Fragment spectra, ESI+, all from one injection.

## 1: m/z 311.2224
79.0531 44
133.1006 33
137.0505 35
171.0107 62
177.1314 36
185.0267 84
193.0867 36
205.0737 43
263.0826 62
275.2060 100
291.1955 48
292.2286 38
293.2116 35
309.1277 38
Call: Ion formula probably C18H31O4+. A better scan would help confirm this. Much of the strong signal is not assigned to this ion. tR 2.9 min.

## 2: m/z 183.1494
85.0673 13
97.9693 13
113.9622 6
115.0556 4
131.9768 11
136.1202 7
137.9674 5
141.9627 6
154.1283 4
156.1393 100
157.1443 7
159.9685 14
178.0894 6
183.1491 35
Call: The ion is C10H19N2O+. A better scan would help confirm this. tR 3.0 min.

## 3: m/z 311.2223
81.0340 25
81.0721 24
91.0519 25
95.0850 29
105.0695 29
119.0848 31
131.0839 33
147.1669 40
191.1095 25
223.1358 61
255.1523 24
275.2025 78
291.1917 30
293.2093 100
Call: Ion formula probably C18H31O4+. Much of the strong signal is not assigned to this ion. tR 3.0 min.

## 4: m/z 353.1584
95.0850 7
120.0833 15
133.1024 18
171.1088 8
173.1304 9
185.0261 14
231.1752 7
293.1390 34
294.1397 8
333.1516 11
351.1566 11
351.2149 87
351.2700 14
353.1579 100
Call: Ion formula probably C16H26NaO7+. A better scan would help confirm this. tR 2.9 min.

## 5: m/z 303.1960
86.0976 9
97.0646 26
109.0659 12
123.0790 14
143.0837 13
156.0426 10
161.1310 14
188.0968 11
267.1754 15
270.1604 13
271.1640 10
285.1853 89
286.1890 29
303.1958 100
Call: Neutral losses: H2O to 285.1853, 2 H2O to 267.1754. Fragments with one fitting formula: 97.0646 C6H9O+. tR 2.9 min.

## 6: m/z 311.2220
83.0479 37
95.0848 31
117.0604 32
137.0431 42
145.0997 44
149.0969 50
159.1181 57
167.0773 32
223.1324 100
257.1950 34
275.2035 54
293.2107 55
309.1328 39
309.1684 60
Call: Neutral losses: H2O to 293.2107. tR 3.0 min.

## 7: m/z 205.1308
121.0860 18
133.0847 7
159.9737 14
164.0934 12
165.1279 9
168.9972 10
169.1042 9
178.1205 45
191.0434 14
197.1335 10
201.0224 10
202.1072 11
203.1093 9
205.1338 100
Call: Neutral losses: HCN to 178.1205. tR 3.0 min.

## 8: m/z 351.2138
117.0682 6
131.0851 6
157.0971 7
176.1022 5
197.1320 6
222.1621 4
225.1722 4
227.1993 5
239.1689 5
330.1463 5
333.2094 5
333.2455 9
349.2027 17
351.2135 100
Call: Fragments with one fitting formula: 157.0971 C7H13N2O2+, 131.0851 C10H11+. tR 3.0 min.

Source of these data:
Sample origin: Homo sapiens
MS platform: maXis
Material: feces (swab extract)
Extract: 90% ethanol
Project: AMG 500 09202016
